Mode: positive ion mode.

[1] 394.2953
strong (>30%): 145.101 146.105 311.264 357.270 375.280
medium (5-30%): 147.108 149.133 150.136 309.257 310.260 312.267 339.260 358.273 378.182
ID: The ion is C23H40NO4+. This scan alone may not settle the call. tR 290 s.

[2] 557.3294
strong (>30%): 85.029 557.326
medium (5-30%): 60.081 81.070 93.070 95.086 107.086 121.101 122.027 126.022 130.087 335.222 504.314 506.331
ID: Low-mass fragments fit 130.087 C6H12NO2+, 121.101 C9H13+, 107.086 C8H11+, 95.086 C7H11+, 93.070 C7H9+, 85.029 C4H5O2+, 81.070 C6H9+, 60.081 C3H10N+. Possible markers: 85.029 (the acylcarnitine marker). No confident formula. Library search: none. tR 277 s.

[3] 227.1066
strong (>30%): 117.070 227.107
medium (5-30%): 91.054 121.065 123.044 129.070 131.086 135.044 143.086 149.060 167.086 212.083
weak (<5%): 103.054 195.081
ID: Tentatively Pinosylvin methyl ether, COc1cc(O)cc(C=Cc2ccccc2)c1 (C15H14O2, [M+H]+). Likely class: Stilbenes. (p = 0.65). tR 294 s.
Candidates for C15H14O2 [M+H]+, with the chance of each: Pinosylvin methyl ether, COc1cc(O)cc(C=Cc2ccccc2)c1 (0.65) | C=C1C(OC)=CC(=O)C1C=Cc1ccccc1 (0.04) | 5-methoxy-2-[(E)-2-phenylethenyl]phenol, COc1ccc(C=Cc2ccccc2)c(O)c1 (0.03) | something else (0.28)
Peaks: 91.054: C7H7+ | 103.054: C8H7+ | 117.070: C9H9+ | 121.065: C8H9O+ | 123.044: C7H7O2+ | 129.070: C10H9+ (loss of C5H6O2) | 131.086: C10H11+ (loss of C5H4O2) | 135.044: C8H7O2+ (loss of C7H8) | 143.086: C11H11+ (loss of C4H4O2) | 149.060: C9H9O2+ (loss of C6H6) | 167.086: C13H11+ (loss of C2H4O2) | 195.081: C14H11O+ (loss of CH4O) | 212.083: C14H12O2+• | 227.107: C15H15O2+ (precursor)

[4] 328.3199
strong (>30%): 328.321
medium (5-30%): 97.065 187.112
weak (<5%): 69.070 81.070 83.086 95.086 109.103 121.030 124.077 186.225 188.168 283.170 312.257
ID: Low-mass fragments fit 95.086 C7H11+, 83.086 C6H11+, 81.070 C6H9+, 69.070 C5H9+. No confident formula. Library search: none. tR 272 s.

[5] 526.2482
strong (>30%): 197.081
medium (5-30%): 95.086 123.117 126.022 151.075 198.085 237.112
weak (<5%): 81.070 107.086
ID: Low-mass fragments fit 123.117 C9H15+, 95.086 C7H11+. No confident formula. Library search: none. tR 277 s.

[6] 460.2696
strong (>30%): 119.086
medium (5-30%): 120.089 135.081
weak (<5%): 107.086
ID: Low-mass fragments fit 119.086 C9H11+. No confident formula. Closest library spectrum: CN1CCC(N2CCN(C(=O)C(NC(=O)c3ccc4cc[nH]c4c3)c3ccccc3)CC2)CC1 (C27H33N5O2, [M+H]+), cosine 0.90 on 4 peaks; too weak to name it. tR 294 s.

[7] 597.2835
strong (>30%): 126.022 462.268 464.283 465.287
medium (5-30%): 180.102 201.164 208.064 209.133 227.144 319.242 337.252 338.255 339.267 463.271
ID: [M+NH4]+ of C26H45NO9S2; a weak lead is Taurochenodeoxycholic acid 3-sulfate, CC(CCC(=O)NCCS(=O)(=O)O)C1CCC2C3C(O)CC4CC(OS(=O)(=O)O)CCC4(C)C3CCC12C or something close to it. (p = 0.58). tR 295 s.
Candidates for C26H45NO9S2 [M+NH4]+, with the chance of each: Taurochenodeoxycholic acid 3-sulfate, CC(CCC(=O)NCCS(=O)(=O)O)C1CCC2C3C(O)CC4CC(OS(=O)(=O)O)CCC4(C)C3CCC12C (0.18) | Taurochenodeoxycholic acid 7-sulfate, CC(CCC(=O)NCCS(=O)(=O)O)C1CCC2C3C(OS(=O)(=O)O)CC4CC(O)CCC4(C)C3CCC12C (0.04) | something else (0.78)
Peaks: 126.022: C2H8NO3S+ | 180.102: C10H14NO2+ | 201.164: C15H21+ | 208.064: C7H14NO4S+ | 227.144: C16H19O+ | 338.255: C16H36NO6+ | 339.267: C24H35O+ | 462.268: C22H40NO9+ | 463.271: C23H43O7S+ | 464.283: C22H42NO9+

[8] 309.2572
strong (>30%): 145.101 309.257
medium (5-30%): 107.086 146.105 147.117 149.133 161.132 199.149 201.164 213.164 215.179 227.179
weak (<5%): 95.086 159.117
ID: Ion formula probably C23H33+. May be an in-source fragment. (p = 0.88). tR 288 s.
Peaks: 95.086: C7H11+ | 107.086: C8H11+ | 145.101: C11H13+ | 147.117: C11H15+ | 149.133: C11H17+ | 159.117: C12H15+ | 161.132: C12H17+ | 199.149: C15H19+ | 201.164: C15H21+ | 213.164: C16H21+ (loss of C7H12) | 215.179: C16H23+ (loss of C7H10) | 227.179: C17H23+ (loss of C6H10) | 309.257: C23H33+ (precursor)

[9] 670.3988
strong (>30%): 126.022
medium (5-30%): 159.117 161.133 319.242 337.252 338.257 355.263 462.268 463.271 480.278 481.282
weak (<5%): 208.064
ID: Ion formula probably C35H60NO9S+. (p = 0.72). tR 271 s.
Peaks: 126.022: C2H8NO3S+ | 159.117: C12H15+ | 161.133: C12H17+ | 208.064: C7H14NO4S+ | 319.242: C24H31+ | 337.252: C24H33O+ | 355.263: C24H35O2+ | 480.278: C26H42NO5S+

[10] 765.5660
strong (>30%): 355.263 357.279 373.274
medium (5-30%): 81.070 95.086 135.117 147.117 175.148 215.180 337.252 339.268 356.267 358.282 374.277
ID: [M+H]+ of C48H76O7; a weak lead is CC(CCC(=O)OC1CCC2(C)C(C1)CC(O)C1C2CCC2(C)C(C(C)CCC(=O)O)CCC12)C1CCC2C3C(=O)CC4CC(O)CCC4(C)C3CCC12C or something close to it. Likely class: Steroids and steroid derivatives. This scan alone may not settle the call. (p = 0.51). tR 285 s.
Candidates, with the chance of each: CC(CCC(=O)OC1CCC2(C)C(C1)CC(O)C1C2CCC2(C)C(C(C)CCC(=O)O)CCC12)C1CCC2C3C(=O)CC4CC(O)CCC4(C)C3CCC12C as [M+H]+ (0.22) | CC(CCC(=O)O)C1CCC2C3C(O)CC4CC(OC(=O)CCC(C)C5CCC6C7C(O)CC8CC(O)CCC8(C)C7CC(O)C56C)CCC4(C)C3CCC12C as [M+H-H2O]+ (0.07) | CC(CCC(=O)OC1CCC2(C)C(CCC3C2CC(O)C2(C)C(C(C)CCC(=O)O)CCC32)C1)C1CCC2C3CCC4CC(O)CCC4(C)C3CC(=O)C12C as [M+H]+ (0.04) | something else (0.67)
Peaks: 81.070: C6H9+ | 95.086: C7H11+ | 135.117: C10H15+ | 147.117: C11H15+ | 175.148: C13H19+ | 215.180: C16H23+ | 337.252: C24H33O+ | 339.268: C24H35O+ | 355.263: C24H35O2+ | 357.279: C24H37O2+ | 373.274: C24H37O3+

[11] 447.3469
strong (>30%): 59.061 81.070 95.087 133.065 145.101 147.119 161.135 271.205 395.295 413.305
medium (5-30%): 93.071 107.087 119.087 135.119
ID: Ion formula probably C28H47O4+. This scan alone may not settle the call. (p = 0.83). tR 287 s.
Candidates for C28H46O4 [M+H]+, with the chance of each: C=C(CCC(C)C1CCC2C3CC(=O)C4(O)CC(O)CC(O)C4(C)C3CCC12C)C(C)C (0.23) | C=C1C(=CC=C2CCCC3(C)C2CCC3C(C)COCCCC(C)(C)O)CC(O)CC1O (0.05) | something else (0.72)
Peaks: 81.070: C6H9+ | 93.071: C7H9+ | 95.087: C7H11+ | 133.065: C9H9O+ | 145.101: C11H13+ | 271.205: C19H27O+ | 395.295: C27H39O2+ (loss of CH8O2) | 413.305: C27H41O3+ (loss of CH6O)

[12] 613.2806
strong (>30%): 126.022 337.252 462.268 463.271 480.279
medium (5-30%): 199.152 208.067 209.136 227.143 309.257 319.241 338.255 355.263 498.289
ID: [M+NH4]+ of C26H45NO10S2; a weak lead is 3-Sulfocholyltaurine, CC(CCC(=O)NCCS(=O)(=O)O)C1CCC2C3C(O)CC4CC(OS(=O)(=O)O)CCC4(C)C3CC(O)C12C or something close to it. Likely class: Steroids and steroid derivatives. (p = 0.52). tR 289 s.
Candidates for C26H45NO10S2 [M+NH4]+, with the chance of each: 3-Sulfocholyltaurine, CC(CCC(=O)NCCS(=O)(=O)O)C1CCC2C3C(O)CC4CC(OS(=O)(=O)O)CCC4(C)C3CC(O)C12C (0.28) | CC(CCC(=O)NCCS(=O)(=O)O)C1CCC2C3C(OS(=O)(=O)O)CC4CC(O)CCC4(C)C3CC(O)C12C (0.14) | CC(CCC(=O)NCCS(=O)(=O)O)C1CCC2C3C(O)CC4CC(O)CCC4(C)C3CC(OS(=O)(=O)O)C12C (in silico) (0.03) | something else (0.55)
Peaks: 126.022: C2H8NO3S+ | 199.152: C12H23S+ | 208.067: C10H12N2OS+• | 209.136: C13H21S+ | 227.143: C16H19O+ | 309.257: C23H33+ | 355.263: C24H35O2+ | 462.268: C22H40NO9+

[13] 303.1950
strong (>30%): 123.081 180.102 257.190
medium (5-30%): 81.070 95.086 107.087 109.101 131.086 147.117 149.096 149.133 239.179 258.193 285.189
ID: Losses from the precursor: CH2O2 to 257.190, CH2O2 + H2O to 239.179. Low-mass fragments fit 149.133 C11H17+, 147.117 C11H15+, 131.086 C10H11+, 109.101 C8H13+, 95.086 C7H11+, 81.070 C6H9+. No confident formula. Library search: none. tR 291 s.

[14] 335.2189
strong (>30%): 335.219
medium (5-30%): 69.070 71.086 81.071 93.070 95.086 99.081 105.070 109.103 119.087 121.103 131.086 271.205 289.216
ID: Ion formula probably C18H32NaO4+. (p = 0.54). tR 296 s.
Peaks: 69.070: C5H9+ | 71.086: C5H11+ | 81.071: C6H9+ | 93.070: C7H9+ | 95.086: C7H11+ | 99.081: C6H11O+ | 105.070: C8H9+ | 131.086: C10H11+ | 271.205: C17H28NaO+ (loss of CH2O2 + H2O) | 289.216: C17H30NaO2+ (loss of CH2O2) | 335.219: C18H32NaO4+ (precursor)

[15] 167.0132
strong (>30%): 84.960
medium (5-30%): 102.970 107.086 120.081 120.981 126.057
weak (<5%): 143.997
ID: Likely calcium adduct ion: CaC5H7N2O2+. (p = 0.86). tR 282 s.

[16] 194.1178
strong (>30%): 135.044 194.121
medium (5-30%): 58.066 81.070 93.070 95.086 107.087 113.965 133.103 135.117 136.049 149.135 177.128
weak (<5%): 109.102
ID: Losses from the precursor: C3H9N to 135.044. Formula candidates: C11H16NO2+ 0.58. Top candidate: [M+H]+ of C11H15NO2. If C11H16NO2+: fragment formulas: 135.117 C10H15+, 135.044 C8H7O2+, 95.086 C7H11+, 93.070 C7H9+, 81.070 C6H9+, 58.066 C3H8N+. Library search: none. tR 282 s.

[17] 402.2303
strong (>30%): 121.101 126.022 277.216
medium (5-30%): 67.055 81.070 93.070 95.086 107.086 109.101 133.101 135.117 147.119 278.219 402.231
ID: A weak lead: FA 18:3;O amide of taurine, C20H35NO5S, [M+H]+. (p = 0.62). tR 282 s.
Peaks: 67.055: C5H7+ | 81.070: C6H9+ | 93.070: C7H9+ | 95.086: C7H11+ | 107.086: C8H11+ | 109.101: C8H13+ | 121.101: C9H13+ | 126.022: C2H8NO3S+ | 133.101: C10H13+ | 135.117: C10H15+ | 277.216: C18H29O2+ | 402.231: C20H36NO5S+ (precursor)

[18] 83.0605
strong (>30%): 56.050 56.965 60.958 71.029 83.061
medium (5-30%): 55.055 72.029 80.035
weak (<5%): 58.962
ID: The ion is C4H7N2+. This scan alone may not settle the call. tR 277 s.

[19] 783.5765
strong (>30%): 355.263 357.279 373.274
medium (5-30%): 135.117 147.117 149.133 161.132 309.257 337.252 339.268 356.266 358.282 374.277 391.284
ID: [M+H]+ of C48H78O8; a weak lead is CC(CCC(=O)O)C1CCC2C3C(O)CC4CC(OC(=O)CCC(C)C5CCC6C7C(O)CC8CC(O)CCC8(C)C7CC(O)C56C)CCC4(C)C3CCC12C or something close to it. (p = 0.51). tR 286 s.
Candidates for C48H78O8 [M+H]+, with the chance of each: CC(CCC(=O)O)C1CCC2C3C(O)CC4CC(OC(=O)CCC(C)C5CCC6C7C(O)CC8CC(O)CCC8(C)C7CC(O)C56C)CCC4(C)C3CCC12C (0.38) | CC(CCC(=O)OC1CCC2(C)C(C1)CC(O)C1C2CC(O)C2(C)C(C(C)CCC(=O)O)CCC12)C1CCC2C3CCC4CC(O)CCC4(C)C3CC(O)C12C (0.10) | CC(CCC(=O)OC1CCC2(C)C(C1)CC(O)C1C2CC(O)C2(C)C(C(C)CCC(=O)O)CCC12)C1CCC2C3C(O)CC4CC(O)CCC4(C)C3CCC12C (0.07) | something else (0.45)
Peaks: 135.117: C10H15+ | 147.117: C11H15+ | 149.133: C11H17+ | 161.132: C12H17+ | 309.257: C23H33+ | 337.252: C24H33O+ | 339.268: C24H35O+ | 355.263: C24H35O2+ | 357.279: C24H37O2+ | 373.274: C24H37O3+ | 391.284: C24H39O4+

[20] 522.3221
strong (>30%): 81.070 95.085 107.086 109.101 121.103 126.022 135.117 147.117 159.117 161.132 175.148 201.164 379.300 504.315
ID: The ion is C29H48NO5S+. Likely class: Steroids and steroid derivatives. This scan alone may not settle the call. (p = 0.91). tR 280 s.
Peaks: 81.070: C6H9+ | 95.085: C7H11+ | 107.086: C8H11+ | 109.101: C8H13+ | 126.022: C2H8NO3S+ | 135.117: C10H15+ | 147.117: C11H15+ | 159.117: C12H15+ | 161.132: C12H17+ | 175.148: C13H19+ | 201.164: C15H21+ | 379.300: C27H39O+ | 504.315: C29H46NO4S+ (loss of H2O)

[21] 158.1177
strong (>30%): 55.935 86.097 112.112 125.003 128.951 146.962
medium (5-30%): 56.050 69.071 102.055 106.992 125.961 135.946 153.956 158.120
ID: Likely formula C8H15NO2 ([M+H]+, ion C8H16NO2+). Much of the strong signal is not assigned to this ion. tR 275 s.

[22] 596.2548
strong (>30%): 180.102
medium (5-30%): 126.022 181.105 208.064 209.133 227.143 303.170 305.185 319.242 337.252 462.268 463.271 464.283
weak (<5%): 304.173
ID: [M+H]+ of C26H45NO10S2; a weak lead is 3-Sulfocholyltaurine, CC(CCC(=O)NCCS(=O)(=O)O)C1CCC2C3C(O)CC4CC(OS(=O)(=O)O)CCC4(C)C3CC(O)C12C or something close to it. Likely class: Steroids and steroid derivatives. (p = 0.52). tR 279 s.
Candidates for C26H45NO10S2 [M+H]+, with the chance of each: 3-Sulfocholyltaurine, CC(CCC(=O)NCCS(=O)(=O)O)C1CCC2C3C(O)CC4CC(OS(=O)(=O)O)CCC4(C)C3CC(O)C12C (0.17) | CC(CCC(=O)NCCS(=O)(=O)O)C1CCC2C3C(OS(=O)(=O)O)CC4CC(O)CCC4(C)C3CC(O)C12C (0.09) | CC(CCC(=O)NCCS(=O)(=O)O)C1CCC2C3C(OS(=O)(=O)O)C(O)C4CC(O)CCC4(C)C3CCC12C (0.05) | something else (0.69)
Peaks: 126.022: C2H8NO3S+ | 180.102: C10H14NO2+ | 208.064: C7H14NO4S+ | 209.133: C16H17+ | 227.143: C16H19O+ | 319.242: C24H31+ | 337.252: C24H33O+ | 462.268: C22H40NO9+ | 464.283: C22H42NO9+

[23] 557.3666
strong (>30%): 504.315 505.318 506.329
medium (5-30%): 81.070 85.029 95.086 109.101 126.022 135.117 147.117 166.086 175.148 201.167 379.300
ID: Likely formula C29H49NO6S ([M+NH4]+, ion C29H53N2O6S+). Likely class: Steroids and steroid derivatives. (p = 0.80). tR 282 s.
Peaks: 81.070: C6H9+ | 85.029: C4H5O2+ | 95.086: C7H11+ | 109.101: C8H13+ | 126.022: C2H8NO3S+ | 135.117: C10H15+ | 147.117: C11H15+ | 166.086: C9H12NO2+ | 175.148: C13H19+ | 201.167: C12H25S+ | 504.315: C29H46NO4S+ (loss of 2 H2O + NH3)

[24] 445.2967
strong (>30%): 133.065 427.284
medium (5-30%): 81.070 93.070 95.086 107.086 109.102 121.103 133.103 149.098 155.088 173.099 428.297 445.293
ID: Ion formula probably C27H41O5+. This scan alone may not settle the call. (p = 0.76). tR 277 s.
Peaks: 81.070: C6H9+ | 93.070: C7H9+ | 95.086: C7H11+ | 107.086: C8H11+ | 133.065: C9H9O+ | 427.284: C27H39O4+ (loss of H2O) | 445.293: C27H41O5+ (precursor)

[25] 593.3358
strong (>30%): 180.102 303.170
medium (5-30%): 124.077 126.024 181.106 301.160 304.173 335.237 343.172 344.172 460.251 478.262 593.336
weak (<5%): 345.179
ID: Tentatively Urobilinogen, CCC1=C(C)C(Cc2[nH]c(Cc3[nH]c(CC4NC(=O)C(C)=C4CC)c(C)c3CCC(=O)O)c(CCC(=O)O)c2C)NC1=O (C33H44N4O6, [M+H]+). Likely class: Tetrapyrroles and derivatives. (p = 0.61). tR 284 s.
Candidates for C33H44N4O6 [M+H]+, with the chance of each: Urobilinogen, CCC1=C(C)C(Cc2[nH]c(Cc3[nH]c(CC4NC(=O)C(C)=C4CC)c(C)c3CCC(=O)O)c(CCC(=O)O)c2C)NC1=O (0.61) | CCC1=C(C)C(Cc2[nH]c(Cc3[nH]c(CC4NC(=O)C(CC)=C4C)c(C)c3CCC(=O)O)c(CCC(=O)O)c2C)NC1=O (0.09) | something else (0.30)
Peaks: 180.102: C10H14NO2+ | 301.160: C22H21O+ | 303.170: C17H23N2O3+ | 335.237: C24H31O+ | 344.172: C19H24N2O4+• | 345.179: C14H25N4O6+ | 460.251: C29H34NO4+ | 593.336: C33H45N4O6+ (precursor)

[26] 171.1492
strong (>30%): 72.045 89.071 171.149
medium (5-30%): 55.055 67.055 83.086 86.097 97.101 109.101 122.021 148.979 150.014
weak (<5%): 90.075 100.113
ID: Tentatively 3-Cyclohexyl-1,1-dimethylurea, CN(C)C(=O)NC1CCCCC1 (C9H18N2O, [M+H]+). (p = 0.62). tR 297 s.
Candidates for C9H18N2O [M+H]+, with the chance of each: 3-Cyclohexyl-1,1-dimethylurea, CN(C)C(=O)NC1CCCCC1 (0.62) | something else (0.38)
Peaks: 55.055: C4H7+ | 67.055: C5H7+ | 72.045: C3H6NO+ (loss of C6H13N) | 83.086: C6H11+ (loss of C3H8N2O) | 86.097: C5H12N+ (loss of C4H7NO) | 89.071: C3H9N2O+ (loss of C6H10) | 97.101: C7H13+ (loss of C2H6N2O) | 109.101: C8H13+ (loss of CH6N2O) | 171.149: C9H19N2O+ (precursor)

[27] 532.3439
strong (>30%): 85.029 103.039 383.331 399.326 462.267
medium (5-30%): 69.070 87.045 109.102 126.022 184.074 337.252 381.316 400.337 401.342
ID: Low-mass fragments fit 109.102 C8H13+, 103.039 C4H7O3+, 87.045 C4H7O2+, 85.029 C4H5O2+, 69.070 C5H9+. No confident formula. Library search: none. tR 275 s.

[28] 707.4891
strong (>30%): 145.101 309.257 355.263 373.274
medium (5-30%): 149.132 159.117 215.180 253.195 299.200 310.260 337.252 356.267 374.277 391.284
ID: Low-mass fragments fit 159.117 C12H15+, 149.132 C11H17+, 145.101 C11H13+. No confident formula. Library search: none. tR 289 s.

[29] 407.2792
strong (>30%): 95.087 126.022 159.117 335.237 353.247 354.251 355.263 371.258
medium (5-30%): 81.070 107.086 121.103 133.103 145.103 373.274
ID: The ion is C24H39O5+. Likely class: Steroids and steroid derivatives. (p = 1.00). tR 275 s.
Peaks: 81.070: C6H9+ | 95.087: C7H11+ | 107.086: C8H11+ | 159.117: C12H15+ | 335.237: C24H31O+ (loss of H8O4) | 353.247: C24H33O2+ (loss of 3 H2O) | 371.258: C24H35O3+ (loss of 2 H2O)

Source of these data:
Sample origin: Mus musculus
MS platform: Q-Exactive
Preparation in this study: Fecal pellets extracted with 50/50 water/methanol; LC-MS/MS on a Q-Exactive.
Sample metadata: genotype: LDLR knockout; setting: In chamber; cage: 1; latitude and longitude as deposited: 32.84 N, 117.26 W; time: collection 4; medium: high-fat diet; material: feces; extract: 50/50 water/methanol; treatment: intermittent hypoxia (IHH); dose: 8 weeks
Dataset: Mouse Fecal Metabolites
Keywords: Mouse, Fecal, Feces
MassIVE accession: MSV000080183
